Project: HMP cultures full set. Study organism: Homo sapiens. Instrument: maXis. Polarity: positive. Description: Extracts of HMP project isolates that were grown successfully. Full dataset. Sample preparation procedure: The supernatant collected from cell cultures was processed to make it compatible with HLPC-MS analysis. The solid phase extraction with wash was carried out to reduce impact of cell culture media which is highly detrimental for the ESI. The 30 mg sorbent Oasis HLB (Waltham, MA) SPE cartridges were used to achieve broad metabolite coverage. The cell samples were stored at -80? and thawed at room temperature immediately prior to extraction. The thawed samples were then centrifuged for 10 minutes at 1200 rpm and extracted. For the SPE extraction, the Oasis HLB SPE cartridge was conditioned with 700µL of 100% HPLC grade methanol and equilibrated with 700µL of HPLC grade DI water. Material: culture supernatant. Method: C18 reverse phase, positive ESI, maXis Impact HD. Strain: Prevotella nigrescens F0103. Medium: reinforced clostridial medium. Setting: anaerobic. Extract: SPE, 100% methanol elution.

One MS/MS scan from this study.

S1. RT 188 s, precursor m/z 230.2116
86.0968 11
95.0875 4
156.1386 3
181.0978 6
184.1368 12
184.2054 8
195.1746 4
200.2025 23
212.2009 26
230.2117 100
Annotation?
Ion formula C13H28NO2+; adduct and structure open. This scan alone may not settle the call.
